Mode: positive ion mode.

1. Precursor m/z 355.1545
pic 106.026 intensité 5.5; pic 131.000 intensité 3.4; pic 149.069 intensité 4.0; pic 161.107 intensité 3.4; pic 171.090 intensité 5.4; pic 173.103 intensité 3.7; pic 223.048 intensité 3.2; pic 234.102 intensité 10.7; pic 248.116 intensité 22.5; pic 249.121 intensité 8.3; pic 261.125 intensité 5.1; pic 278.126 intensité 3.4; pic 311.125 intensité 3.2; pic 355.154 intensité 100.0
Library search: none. Formula: undetermined. RT 1.5 min.

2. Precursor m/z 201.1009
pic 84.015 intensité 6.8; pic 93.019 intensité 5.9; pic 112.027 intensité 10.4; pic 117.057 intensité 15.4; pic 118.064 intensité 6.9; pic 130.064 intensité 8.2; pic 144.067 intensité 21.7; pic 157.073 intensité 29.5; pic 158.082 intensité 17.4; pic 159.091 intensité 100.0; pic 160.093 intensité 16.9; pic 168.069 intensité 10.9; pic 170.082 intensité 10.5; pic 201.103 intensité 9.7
Likely formula C12H12N2O ([M+H]+, ion C12H13N2O+). Estimated probability 0.78. RT 1.4 min.
Possible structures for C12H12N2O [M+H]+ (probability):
- 19% 1-(5-methyl-1-phenylpyrazol-4-yl)ethanone, CC(=O)c1cnn(-c2ccccc2)c1C
- 81% none of these
Assigned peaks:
- m/z 170.082 C11H10N2+•
- m/z 158.082 C10H10N2+•
- m/z 157.073 C10H9N2+ loss of C2H4O
- m/z 144.067 C9H8N2+•
- m/z 118.064 C8H8N+ loss of C4H5NO

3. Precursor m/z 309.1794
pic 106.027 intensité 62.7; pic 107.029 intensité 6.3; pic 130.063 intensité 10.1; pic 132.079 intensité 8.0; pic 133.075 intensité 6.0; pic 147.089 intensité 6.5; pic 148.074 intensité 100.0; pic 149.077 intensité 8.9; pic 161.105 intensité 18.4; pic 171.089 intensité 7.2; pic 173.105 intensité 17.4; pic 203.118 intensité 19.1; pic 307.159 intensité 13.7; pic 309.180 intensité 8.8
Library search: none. Formula: undetermined. Fragments with one fitting formula: 173.105 C11H13N2+, 161.105 C10H13N2+. RT 0.9 min.

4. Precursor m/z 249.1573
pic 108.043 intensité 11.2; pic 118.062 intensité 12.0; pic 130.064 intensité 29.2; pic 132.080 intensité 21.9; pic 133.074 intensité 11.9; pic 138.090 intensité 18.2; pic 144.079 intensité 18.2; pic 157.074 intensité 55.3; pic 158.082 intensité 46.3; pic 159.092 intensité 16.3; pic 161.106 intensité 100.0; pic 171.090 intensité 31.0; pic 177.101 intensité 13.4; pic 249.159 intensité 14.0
Best ion formula, uncertain: C14H21N2O2+. Estimated probability 0.53. RT 0.9 min.
Assigned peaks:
- m/z 249.159 C14H21N2O2+ precursor
- m/z 177.101 C10H13N2O+ loss of C4H8O
- m/z 161.106 C10H13N2+ loss of C4H8O2
- m/z 158.082 C10H10N2+•
- m/z 144.079 C10H10N+
- m/z 138.090 C8H12NO+
- m/z 133.074 C8H9N2+
- m/z 108.043 C6H6NO+

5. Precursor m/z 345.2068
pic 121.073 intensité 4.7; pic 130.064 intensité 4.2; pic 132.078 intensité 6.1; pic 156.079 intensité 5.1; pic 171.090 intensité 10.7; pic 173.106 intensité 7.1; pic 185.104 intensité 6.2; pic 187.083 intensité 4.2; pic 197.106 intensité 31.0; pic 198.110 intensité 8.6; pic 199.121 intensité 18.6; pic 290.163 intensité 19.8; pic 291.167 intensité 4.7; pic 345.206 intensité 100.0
Likely calcium adduct ion: CaC18H31N3O+. Estimated probability 0.51. RT 1.2 min.

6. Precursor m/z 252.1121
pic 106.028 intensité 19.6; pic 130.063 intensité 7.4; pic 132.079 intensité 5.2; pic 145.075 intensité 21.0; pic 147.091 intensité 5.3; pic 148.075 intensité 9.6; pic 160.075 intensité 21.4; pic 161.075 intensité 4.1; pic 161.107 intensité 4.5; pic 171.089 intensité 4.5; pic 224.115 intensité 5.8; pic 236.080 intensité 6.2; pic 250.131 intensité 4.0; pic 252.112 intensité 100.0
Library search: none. Ranked ion formulas (unconfirmed): C15H14N3O+ (score 0.21, explains 63%). Fragments with one fitting formula: 145.075 C9H9N2+. RT 1.0 min.

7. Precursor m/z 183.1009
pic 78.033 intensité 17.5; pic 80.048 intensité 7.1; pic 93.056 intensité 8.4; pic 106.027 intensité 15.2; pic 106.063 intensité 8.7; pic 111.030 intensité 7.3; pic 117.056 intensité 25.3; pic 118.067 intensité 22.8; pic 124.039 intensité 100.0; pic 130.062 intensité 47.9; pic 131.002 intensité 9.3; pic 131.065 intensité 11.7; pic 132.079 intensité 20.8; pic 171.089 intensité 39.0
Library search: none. Formula: undetermined. Fragments with one fitting formula: 124.039 C6H6NO2+. RT 1.5 min.

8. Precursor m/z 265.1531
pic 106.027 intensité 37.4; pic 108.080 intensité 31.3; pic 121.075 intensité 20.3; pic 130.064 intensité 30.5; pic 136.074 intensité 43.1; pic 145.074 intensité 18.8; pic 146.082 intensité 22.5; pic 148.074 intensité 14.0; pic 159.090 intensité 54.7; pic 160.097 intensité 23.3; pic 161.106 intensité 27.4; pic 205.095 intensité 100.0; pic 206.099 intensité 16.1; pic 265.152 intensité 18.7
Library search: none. Ranked ion formulas (unconfirmed): C14H21N2O3+ (score 0.31, explains 89%). Fragments with one fitting formula: 161.106 C10H13N2+, 145.074 C9H9N2+, 136.074 C8H10NO+, 121.075 C7H9N2+, 108.080 C7H10N+. RT 0.8 min.

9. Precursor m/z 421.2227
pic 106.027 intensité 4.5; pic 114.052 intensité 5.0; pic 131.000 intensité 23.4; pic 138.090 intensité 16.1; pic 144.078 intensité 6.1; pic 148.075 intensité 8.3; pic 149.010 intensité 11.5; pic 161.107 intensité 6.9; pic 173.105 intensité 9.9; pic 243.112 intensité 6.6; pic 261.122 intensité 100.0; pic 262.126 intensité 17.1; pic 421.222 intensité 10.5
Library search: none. Formula: undetermined. Fragments with one fitting formula: 173.105 C11H13N2+, 144.078 C10H10N+, 138.090 C8H12NO+. RT 1.3 min.

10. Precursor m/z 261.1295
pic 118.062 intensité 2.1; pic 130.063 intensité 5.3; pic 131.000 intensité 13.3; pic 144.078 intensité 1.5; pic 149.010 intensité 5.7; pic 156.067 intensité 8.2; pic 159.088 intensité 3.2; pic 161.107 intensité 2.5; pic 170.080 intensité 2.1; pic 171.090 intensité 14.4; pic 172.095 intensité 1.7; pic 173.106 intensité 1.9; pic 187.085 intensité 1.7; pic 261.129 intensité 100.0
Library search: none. Formula: undetermined. RT 1.0 min.

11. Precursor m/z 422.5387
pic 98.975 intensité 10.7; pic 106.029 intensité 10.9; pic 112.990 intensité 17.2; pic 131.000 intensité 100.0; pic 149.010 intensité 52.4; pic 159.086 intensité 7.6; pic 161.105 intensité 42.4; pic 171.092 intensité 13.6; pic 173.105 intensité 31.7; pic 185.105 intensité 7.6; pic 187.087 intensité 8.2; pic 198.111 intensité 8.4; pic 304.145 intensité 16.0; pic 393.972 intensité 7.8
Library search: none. Formula: undetermined. Fragments with one fitting formula: 173.105 C11H13N2+, 161.105 C10H13N2+. RT 0.9 min.

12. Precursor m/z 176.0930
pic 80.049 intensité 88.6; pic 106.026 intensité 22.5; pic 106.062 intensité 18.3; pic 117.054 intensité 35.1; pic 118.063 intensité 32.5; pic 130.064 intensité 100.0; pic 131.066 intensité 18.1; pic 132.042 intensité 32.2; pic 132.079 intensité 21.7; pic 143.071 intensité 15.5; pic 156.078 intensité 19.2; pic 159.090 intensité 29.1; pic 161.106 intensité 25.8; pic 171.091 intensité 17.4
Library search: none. Formula: undetermined. Fragments with one fitting formula: 118.063 C8H8N+. RT 1.1 min.

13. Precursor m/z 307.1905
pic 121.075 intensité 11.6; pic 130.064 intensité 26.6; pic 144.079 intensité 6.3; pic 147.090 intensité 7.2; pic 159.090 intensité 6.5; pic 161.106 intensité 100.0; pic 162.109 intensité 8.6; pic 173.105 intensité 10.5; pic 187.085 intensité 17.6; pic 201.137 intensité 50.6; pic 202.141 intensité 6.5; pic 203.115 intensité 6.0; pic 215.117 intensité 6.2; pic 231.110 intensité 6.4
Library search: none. Ranked ion formulas (unconfirmed): C18H28ClN2+ (score 0.09, explains 68%). Fragments with one fitting formula: 173.105 C11H13N2+, 161.106 C10H13N2+, 147.090 C9H11N2+, 144.079 C10H10N+. RT 0.8 min.

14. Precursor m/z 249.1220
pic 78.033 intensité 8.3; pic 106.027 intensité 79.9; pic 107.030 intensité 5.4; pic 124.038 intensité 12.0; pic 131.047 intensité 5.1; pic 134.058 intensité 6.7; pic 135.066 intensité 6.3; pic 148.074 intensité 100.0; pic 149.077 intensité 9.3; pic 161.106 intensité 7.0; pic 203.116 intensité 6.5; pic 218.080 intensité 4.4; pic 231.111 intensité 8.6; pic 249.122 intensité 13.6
Likely formula C13H16N2O3 ([M+H]+, ion C13H17N2O3+). Estimated probability 0.73. RT 1.1 min.
Assigned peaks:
- m/z 249.122 C13H17N2O3+ precursor
- m/z 203.116 C12H15N2O+ loss of CH2O2
- m/z 161.106 C10H13N2+ loss of C3H4O3
- m/z 148.074 C9H10NO+
- m/z 134.058 C8H8NO+
- m/z 131.047 C9H7O+
- m/z 124.038 C6H6NO2+
- m/z 106.027 C6H4NO+
- m/z 78.033 C5H4N+

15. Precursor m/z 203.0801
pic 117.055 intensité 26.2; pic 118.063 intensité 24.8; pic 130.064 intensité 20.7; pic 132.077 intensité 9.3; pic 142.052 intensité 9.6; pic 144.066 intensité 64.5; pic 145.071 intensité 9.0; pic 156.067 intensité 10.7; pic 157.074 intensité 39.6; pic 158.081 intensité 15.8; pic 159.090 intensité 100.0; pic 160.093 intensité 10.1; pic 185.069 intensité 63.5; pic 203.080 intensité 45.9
Likely formula C11H10N2O2 ([M+H]+, ion C11H11N2O2+). This scan alone may not settle the call. Estimated probability 0.81. RT 0.8 min.
Assigned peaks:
- m/z 203.080 C11H11N2O2+ precursor
- m/z 185.069 C11H9N2O+ loss of H2O
- m/z 158.081 C10H10N2+•
- m/z 157.074 C10H9N2+ loss of CH2O2
- m/z 156.067 C10H8N2+•
- m/z 144.066 C9H8N2+•
- m/z 118.063 C8H8N+ loss of C3H3NO2
- m/z 117.055 C8H7N+•

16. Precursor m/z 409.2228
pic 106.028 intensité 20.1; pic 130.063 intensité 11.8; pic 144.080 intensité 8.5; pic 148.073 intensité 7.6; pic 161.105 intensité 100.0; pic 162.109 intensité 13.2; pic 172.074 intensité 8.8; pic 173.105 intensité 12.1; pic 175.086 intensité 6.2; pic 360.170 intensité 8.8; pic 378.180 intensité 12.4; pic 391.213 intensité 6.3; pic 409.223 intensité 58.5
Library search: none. Formula: undetermined. Neutral losses: CH5N to 378.180. Fragments with one fitting formula: 173.105 C11H13N2+, 161.105 C10H13N2+, 144.080 C10H10N+. RT 1.4 min.

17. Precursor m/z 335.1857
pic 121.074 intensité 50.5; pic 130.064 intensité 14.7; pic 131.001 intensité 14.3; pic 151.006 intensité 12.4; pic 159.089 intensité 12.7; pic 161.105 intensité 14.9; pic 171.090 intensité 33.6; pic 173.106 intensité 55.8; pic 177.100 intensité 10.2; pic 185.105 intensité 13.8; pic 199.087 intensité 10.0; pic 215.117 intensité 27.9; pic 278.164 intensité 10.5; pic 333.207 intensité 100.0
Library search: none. Formula: undetermined. Fragments with one fitting formula: 173.106 C11H13N2+, 161.105 C10H13N2+, 121.074 C7H9N2+. RT 0.7 min.

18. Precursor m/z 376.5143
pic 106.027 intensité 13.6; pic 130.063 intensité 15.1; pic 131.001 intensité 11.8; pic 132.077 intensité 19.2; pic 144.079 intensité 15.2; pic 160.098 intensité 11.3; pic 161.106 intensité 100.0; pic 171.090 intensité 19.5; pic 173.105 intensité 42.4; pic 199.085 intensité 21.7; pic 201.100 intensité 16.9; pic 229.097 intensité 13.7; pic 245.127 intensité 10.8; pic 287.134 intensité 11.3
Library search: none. Formula: undetermined. Fragments with one fitting formula: 173.105 C11H13N2+, 144.079 C10H10N+. RT 0.9 min.

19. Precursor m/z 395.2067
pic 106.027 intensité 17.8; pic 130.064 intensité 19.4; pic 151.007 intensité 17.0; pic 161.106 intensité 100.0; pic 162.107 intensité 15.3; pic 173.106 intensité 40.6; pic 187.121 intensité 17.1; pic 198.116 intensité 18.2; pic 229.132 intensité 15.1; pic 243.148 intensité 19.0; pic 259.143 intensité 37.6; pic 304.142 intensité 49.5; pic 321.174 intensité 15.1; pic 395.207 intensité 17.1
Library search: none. Formula: undetermined. Fragments with one fitting formula: 173.106 C11H13N2+, 161.106 C10H13N2+. RT 1.0 min.

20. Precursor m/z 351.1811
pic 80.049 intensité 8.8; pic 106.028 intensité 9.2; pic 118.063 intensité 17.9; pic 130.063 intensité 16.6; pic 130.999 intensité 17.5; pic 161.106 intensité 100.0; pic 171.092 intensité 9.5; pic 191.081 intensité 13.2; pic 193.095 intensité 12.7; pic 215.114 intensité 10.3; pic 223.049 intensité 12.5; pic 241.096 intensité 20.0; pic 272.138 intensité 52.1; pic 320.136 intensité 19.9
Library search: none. Ranked ion formulas (unconfirmed): C19H28ClN2O2+ (score 0.09, explains 82%). Fragments with one fitting formula: 161.106 C10H13N2+, 118.063 C8H8N+, 80.049 C5H6N+. RT 1.1 min.

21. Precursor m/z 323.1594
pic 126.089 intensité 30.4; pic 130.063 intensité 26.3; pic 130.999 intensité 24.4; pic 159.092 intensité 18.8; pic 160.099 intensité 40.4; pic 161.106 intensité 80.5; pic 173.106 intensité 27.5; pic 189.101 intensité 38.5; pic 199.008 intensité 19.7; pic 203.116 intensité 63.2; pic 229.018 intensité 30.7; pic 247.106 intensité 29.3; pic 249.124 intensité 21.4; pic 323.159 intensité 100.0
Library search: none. Formula: undetermined. Fragments with one fitting formula: 161.106 C10H13N2+. RT 1.0 min.

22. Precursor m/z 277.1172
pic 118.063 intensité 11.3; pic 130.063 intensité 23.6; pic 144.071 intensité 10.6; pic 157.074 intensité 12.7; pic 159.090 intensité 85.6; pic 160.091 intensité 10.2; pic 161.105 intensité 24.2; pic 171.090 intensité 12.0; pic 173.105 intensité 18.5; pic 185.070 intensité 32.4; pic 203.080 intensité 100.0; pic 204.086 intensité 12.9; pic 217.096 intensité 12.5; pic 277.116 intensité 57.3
Likely calcium adduct ion: CaC11H22N2O2Na+. Estimated probability 0.50. RT 1.1 min.

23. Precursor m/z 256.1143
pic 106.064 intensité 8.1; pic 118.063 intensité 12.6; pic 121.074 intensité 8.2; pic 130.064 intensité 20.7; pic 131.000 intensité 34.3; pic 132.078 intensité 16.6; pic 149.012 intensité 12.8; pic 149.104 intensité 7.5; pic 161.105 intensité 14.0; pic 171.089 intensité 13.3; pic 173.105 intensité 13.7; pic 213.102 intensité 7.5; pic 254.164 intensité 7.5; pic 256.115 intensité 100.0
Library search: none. Formula: undetermined. Fragments with one fitting formula: 161.105 C10H13N2+, 121.074 C7H9N2+, 118.063 C8H8N+, 106.064 C7H8N+. RT 0.8 min.

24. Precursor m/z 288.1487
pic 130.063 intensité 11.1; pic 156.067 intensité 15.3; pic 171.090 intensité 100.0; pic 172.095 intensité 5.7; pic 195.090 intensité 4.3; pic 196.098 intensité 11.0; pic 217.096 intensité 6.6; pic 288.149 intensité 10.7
Best ion formula, uncertain: C16H22N3S+. Estimated probability 0.59. RT 1.2 min.
Assigned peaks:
- m/z 288.149 C16H22N3S+ precursor
- m/z 195.090 C13H11N2+ loss of C3H11NS
- m/z 156.067 C10H8N2+•

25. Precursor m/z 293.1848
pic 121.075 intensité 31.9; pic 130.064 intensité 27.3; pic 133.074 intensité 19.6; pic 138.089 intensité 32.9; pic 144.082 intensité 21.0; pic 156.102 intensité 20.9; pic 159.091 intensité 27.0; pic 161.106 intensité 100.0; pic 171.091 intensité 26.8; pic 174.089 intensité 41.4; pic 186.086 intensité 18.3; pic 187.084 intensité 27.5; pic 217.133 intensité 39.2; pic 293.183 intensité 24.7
Likely formula C16H24N2O3 ([M+H]+, ion C16H25N2O3+). Estimated probability 0.70. RT 1.4 min.
Assigned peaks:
- m/z 293.183 C16H25N2O3+ precursor
- m/z 174.089 C11H12NO+
- m/z 161.106 C10H13N2+
- m/z 138.089 C8H12NO+
- m/z 133.074 C8H9N2+
- m/z 121.075 C7H9N2+

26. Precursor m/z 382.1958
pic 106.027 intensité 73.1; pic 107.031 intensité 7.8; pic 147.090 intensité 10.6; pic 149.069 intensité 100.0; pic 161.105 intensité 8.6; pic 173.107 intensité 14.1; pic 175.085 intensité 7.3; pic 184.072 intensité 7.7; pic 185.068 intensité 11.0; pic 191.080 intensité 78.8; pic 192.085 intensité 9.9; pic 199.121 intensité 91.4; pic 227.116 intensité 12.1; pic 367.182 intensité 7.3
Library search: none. Formula: undetermined. Fragments with one fitting formula: 161.105 C10H13N2+, 147.090 C9H11N2+. RT 1.5 min.

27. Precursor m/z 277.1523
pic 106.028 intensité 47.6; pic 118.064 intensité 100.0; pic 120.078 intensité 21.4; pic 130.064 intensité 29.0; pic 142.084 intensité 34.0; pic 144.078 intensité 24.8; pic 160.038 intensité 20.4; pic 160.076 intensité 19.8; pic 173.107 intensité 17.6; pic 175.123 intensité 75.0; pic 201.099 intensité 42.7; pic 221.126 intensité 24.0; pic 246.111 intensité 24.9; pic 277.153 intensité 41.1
Best ion formula, uncertain: C15H21N2O3+. Another ion of the same compound would help confirm this. Estimated probability 0.73. RT 1.3 min.
Assigned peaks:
- m/z 277.153 C15H21N2O3+ precursor
- m/z 246.111 C14H16NO3+ loss of CH5N
- m/z 221.126 C12H17N2O2+ loss of C3H4O
- m/z 201.099 C12H13N2O+ loss of C3H8O2
- m/z 160.038 C9H6NO2+
- m/z 144.078 C10H10N+
- m/z 142.084 C7H12NO2+
- m/z 118.064 C8H8N+
- m/z 106.028 C6H4NO+

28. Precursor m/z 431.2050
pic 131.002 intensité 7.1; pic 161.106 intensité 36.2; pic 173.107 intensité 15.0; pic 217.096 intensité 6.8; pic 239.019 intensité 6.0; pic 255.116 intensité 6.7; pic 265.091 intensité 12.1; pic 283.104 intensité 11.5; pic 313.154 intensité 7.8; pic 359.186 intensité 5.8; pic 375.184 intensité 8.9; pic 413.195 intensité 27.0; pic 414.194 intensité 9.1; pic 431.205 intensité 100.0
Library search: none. Formula: undetermined. Neutral losses: H2O to 413.195. Fragments with one fitting formula: 161.106 C10H13N2+. RT 0.9 min.

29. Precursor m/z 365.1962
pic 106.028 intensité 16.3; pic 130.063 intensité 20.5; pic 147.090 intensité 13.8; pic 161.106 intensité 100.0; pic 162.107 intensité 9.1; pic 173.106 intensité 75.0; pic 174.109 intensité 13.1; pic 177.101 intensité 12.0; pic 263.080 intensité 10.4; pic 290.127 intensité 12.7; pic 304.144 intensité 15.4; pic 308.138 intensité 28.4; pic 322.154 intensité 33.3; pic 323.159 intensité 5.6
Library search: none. Ranked ion formulas (unconfirmed): C20H30ClN2O2+ (score 0.09, explains 80%). Fragments with one fitting formula: 161.106 C10H13N2+, 147.090 C9H11N2+. RT 0.9 min.

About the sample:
Organism: Mus musculus
Instrument: maXis
Study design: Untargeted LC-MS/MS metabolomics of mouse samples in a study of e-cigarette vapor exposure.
Extract: methanol
Method: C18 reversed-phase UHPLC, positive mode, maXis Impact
Project: SEED - - E-cig
Tags: E-cig vapor, mouse, untargeted, metabolome
Accession: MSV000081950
